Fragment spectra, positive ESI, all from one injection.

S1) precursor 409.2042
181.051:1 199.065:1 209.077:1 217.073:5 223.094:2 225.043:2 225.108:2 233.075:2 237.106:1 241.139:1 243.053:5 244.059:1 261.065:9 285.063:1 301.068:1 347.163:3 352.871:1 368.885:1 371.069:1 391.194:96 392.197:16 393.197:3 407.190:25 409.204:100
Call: Mass differences fit H2O to 391.194. Formula candidates: C23H26FN4O2+ 0.79. Top candidate: [M+H]+ of C23H25FN4O2. If C23H26FN4O2+: peaks explained: 391.194 C23H24FN4O+, 261.065 C16H9N2O2+, 217.073 C10H9N4O2+. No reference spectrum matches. RT = 2.7 min

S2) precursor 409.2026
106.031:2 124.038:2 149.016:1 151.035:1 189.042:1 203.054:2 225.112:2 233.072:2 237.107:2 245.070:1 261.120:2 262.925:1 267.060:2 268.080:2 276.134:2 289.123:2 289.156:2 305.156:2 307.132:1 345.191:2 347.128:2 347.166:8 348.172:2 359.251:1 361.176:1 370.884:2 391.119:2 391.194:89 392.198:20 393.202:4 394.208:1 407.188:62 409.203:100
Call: Mass differences fit H2O to 391.194. Formula candidates: C20H27F2N4O3+ 0.10. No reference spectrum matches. RT = 2.7 min

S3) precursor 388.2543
87.043:4[C4H7O2+] 89.060:97[C4H9O2+ (piece *CCOCCO)] 90.063:3 107.070:3 131.071:1 133.086:100[C6H13O3+ (piece *CCOCCOCCO)] 134.090:5 135.100:1 175.097:1 177.112:31[C8H17O4+ (piece *CCOCCOCCOCCO)] 178.115:2 181.052:2 221.139:2 239.148:3 279.086:1 283.176:3 327.201:5[C14H31O8+ (piece *OCCOCCOCCOCCOCCOCCOCCO)] 364.909:1 371.227:13[C16H35O9+ (NH3 lost)] 372.234:2
Call: [M+NH4]+ of C16H34O9, probably Octaethylene glycol, OCCOCCOCCOCCOCCOCCOCCOCCO. Class: Organooxygen compounds. RT = 2.8 min.
Chance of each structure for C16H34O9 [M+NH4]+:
Octaethylene glycol, OCCOCCOCCOCCOCCOCCOCCOCCO: 0.89
something else: 0.11

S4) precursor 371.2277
89.060:100[C4H9O2+] 90.064:3 93.070:3 99.044:7[C5H7O2+] 107.070:4[C4H11O3+] 121.063:14[C8H9O+] 123.086:3 131.069:3 133.086:58[C6H13O3+] 134.089:5 150.066:4 163.029:3 163.082:4 177.113:7[C8H17O4+ (C8H18O5 lost)] 179.107:9[C11H15O2+ (C5H20O7 lost)] 181.051:5[C9H9O4+ (C7H26O5 lost)] 189.093:4 205.092:4 207.098:3 215.021:3 233.070:4 235.074:4 247.084:3 249.157:6 267.047:3 267.167:4 273.063:3 281.076:3 351.190:3 354.882:9 359.243:3 369.194:12 369.303:6
Call: Tentatively Octaethylene glycol, OCCOCCOCCOCCOCCOCCOCCOCCO (C16H34O9, [M+H]+). RT = 2.8 min.
Chance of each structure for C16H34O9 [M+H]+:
Octaethylene glycol, OCCOCCOCCOCCOCCOCCOCCOCCO: 0.65
something else: 0.35

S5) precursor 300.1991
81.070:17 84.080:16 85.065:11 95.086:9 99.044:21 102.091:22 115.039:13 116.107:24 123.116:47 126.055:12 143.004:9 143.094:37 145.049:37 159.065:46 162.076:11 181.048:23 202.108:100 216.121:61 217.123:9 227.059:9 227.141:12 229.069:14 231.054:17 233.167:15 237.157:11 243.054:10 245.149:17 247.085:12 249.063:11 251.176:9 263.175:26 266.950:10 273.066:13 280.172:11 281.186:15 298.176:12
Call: Fragments with one fitting formula: 95.086 C7H11+, 84.080 C5H10N+. Often a marker: 84.080 (lysine or pipecolate immonium); isomers are possible. Formula: undetermined. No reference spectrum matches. RT = 2.9 min

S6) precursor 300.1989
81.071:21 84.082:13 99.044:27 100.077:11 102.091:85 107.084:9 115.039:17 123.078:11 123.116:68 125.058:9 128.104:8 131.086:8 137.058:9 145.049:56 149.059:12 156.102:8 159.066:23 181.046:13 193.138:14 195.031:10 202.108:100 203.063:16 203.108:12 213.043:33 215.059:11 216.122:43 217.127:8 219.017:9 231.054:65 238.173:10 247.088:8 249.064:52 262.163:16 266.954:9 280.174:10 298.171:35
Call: Fragments with one fitting formula: 131.086 C10H11+, 84.082 C5H10N+, 81.071 C6H9+. Formula: undetermined. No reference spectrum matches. RT = 2.9 min

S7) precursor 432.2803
87.044:4[C4H7O2+] 89.059:86[C4H9O2+ (piece *CCOCCO)] 90.064:5 107.069:2 117.091:1 131.069:3 133.086:100[C6H13O3+ (piece *CCOCCOCCO)] 134.089:6 135.091:1 151.038:1 175.095:1 177.112:33[C8H17O4+ (piece *CCOCCOCCOCCO)] 178.115:3 213.044:2 221.138:5[C10H21O5+ (piece *CCOCCOCCOCCOCCO)] 231.054:7 233.076:1 239.148:2 249.063:7 250.068:1 261.110:2 265.164:1 275.076:1 283.177:3 327.202:3 371.227:4 415.255:17[C18H39O10+ (NH3 lost)] 416.258:3
Call: [M+NH4]+ of C18H38O10, probably Nonaethylene glycol, OCCOCCOCCOCCOCCOCCOCCOCCOCCO. Class: Organooxygen compounds. RT = 3.0 min.
Chance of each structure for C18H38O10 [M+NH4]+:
Nonaethylene glycol, OCCOCCOCCOCCOCCOCCOCCOCCOCCO: 0.87
something else: 0.13

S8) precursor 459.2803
87.046:7[C4H7O2+] 89.059:100[C4H9O2+ (piece *CCOCCO)] 90.063:7 99.043:13[C5H7O2+] 133.086:93[C6H13O3+ (piece *CCOCCOCCO)] 145.050:4[C6H9O4+] 151.038:5[C8H7O3+] 163.078:4 167.071:8[C9H11O3+] 177.113:12[C8H17O4+ (piece *CCOCCOCCOCCO)] 181.049:6[C9H9O4+] 187.077:5[C12H11O2+] 215.060:7 216.126:4 227.103:4 231.102:4[C14H15O3+] 233.076:17 233.120:5[C14H17O3+] 237.030:6 246.135:5 247.084:4[C10H15O7+] 249.073:16 249.110:23[C14H17O4+] 250.114:4 251.126:11[C14H19O4+] 253.111:4 253.142:8 261.108:9 271.050:5 283.083:4 299.125:4 320.103:8 456.195:5 456.225:6 457.245:9 457.289:6
Call: [M+H]+ of C20H42O11, probably decaethylene glycol, OCCOCCOCCOCCOCCOCCOCCOCCOCCOCCO. Class: Organooxygen compounds. RT = 3.1 min.
Chance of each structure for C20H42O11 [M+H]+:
decaethylene glycol, OCCOCCOCCOCCOCCOCCOCCOCCOCCOCCO: 0.79
something else: 0.21

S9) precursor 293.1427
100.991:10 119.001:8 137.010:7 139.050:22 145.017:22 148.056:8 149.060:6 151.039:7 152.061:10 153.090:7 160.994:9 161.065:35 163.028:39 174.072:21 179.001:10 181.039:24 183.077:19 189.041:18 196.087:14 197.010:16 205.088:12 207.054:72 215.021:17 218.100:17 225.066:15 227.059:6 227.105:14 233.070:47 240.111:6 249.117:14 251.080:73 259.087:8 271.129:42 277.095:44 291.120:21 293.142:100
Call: Probably not a sample metabolite as such: calcium adduct ion, CaC15H25O3+. RT = 3.3 min

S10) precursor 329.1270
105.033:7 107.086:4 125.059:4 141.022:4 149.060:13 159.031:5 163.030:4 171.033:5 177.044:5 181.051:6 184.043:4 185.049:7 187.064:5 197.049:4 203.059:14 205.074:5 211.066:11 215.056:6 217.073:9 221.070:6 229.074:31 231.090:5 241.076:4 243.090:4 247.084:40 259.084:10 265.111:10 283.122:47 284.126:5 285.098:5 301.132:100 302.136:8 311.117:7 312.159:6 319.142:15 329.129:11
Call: Mass differences fit CO to 301.132, CH2O2 to 283.122. Formula candidates: C15H22ClN2O4+ 0.17. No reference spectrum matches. RT = 3.3 min

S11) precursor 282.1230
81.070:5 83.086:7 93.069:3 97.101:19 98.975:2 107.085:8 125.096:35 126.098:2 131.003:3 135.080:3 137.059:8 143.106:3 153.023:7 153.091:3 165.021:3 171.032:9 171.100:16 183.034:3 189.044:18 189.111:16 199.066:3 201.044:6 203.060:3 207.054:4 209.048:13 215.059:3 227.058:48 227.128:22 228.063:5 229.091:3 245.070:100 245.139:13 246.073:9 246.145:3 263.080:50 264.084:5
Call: Fragments with one fitting formula: 97.101 C7H13+, 83.086 C6H11+. Formula candidates: C16H16N3O2+ 0.15. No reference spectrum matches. RT = 3.4 min

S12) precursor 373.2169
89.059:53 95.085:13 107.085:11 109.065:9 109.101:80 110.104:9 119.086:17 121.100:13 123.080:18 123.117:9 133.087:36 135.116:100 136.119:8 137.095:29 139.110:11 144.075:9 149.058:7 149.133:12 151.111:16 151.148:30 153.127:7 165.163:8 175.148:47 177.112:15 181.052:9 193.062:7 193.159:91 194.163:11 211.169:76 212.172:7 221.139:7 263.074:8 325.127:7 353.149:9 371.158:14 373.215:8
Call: Fragments with one fitting formula: 149.133 C11H17+, 144.075 C5H10N3O2+, 89.059 C4H9O2+. Often a marker: 89.059 (polyethylene glycol unit); isomers are possible. Formula: undetermined. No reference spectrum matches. RT = 3.6 min

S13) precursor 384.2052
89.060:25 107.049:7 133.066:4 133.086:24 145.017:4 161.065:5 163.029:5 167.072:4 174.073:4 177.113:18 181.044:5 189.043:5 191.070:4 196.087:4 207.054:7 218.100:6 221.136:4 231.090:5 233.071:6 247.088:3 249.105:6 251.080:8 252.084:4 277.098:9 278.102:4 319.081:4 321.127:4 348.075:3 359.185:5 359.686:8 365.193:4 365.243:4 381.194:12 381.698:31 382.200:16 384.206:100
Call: Tentative composition C19H30NO7+. The call may need more than this one scan. RT = 3.6 min

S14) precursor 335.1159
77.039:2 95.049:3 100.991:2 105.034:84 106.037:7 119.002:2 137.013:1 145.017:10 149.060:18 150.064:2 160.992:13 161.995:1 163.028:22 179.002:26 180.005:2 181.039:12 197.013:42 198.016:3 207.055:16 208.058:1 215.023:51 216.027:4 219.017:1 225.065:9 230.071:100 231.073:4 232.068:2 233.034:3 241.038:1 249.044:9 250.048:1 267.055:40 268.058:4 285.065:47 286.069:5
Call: Likely metal adduct ion. RT = 3.7 min

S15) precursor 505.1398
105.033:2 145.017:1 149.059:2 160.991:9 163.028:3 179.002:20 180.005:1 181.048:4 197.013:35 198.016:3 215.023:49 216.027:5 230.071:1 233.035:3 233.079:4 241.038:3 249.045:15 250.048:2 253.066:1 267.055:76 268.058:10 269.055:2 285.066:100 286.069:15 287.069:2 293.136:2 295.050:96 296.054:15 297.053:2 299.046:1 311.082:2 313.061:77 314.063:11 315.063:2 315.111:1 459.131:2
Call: Formula candidates: C22H25N4O8S+ 0.15. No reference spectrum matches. RT = 3.7 min

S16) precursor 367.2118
105.034:2 107.061:2 149.061:3 167.070:5 175.123:3 195.100:2 197.013:2 207.100:4 211.067:2 215.023:3 223.135:2 229.076:2 233.117:9[C12H18NaO3+ (C6H14O3 lost)] 245.072:2 247.086:5 249.149:3 251.127:100[C12H20NaO4+ (C6H12O2 lost)] 252.131:13 253.136:2 263.084:3 265.142:6 281.139:2 291.160:8 293.137:15[C14H22NaO5+ (C4H10O lost)] 294.141:2 301.075:2 309.171:13 310.173:2 319.079:2 347.186:2 349.201:19[C18H30NaO5+ (H2O lost)] 350.208:3 365.138:6 365.196:24 365.238:6 367.211:79[C18H32NaO6+ precursor]
Call: Ion C18H32NaO6+, likely [M+Na]+ of C18H32O6; structure open. RT = 3.8 min

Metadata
Organism: Homo sapiens
Acquired on: impact
Sample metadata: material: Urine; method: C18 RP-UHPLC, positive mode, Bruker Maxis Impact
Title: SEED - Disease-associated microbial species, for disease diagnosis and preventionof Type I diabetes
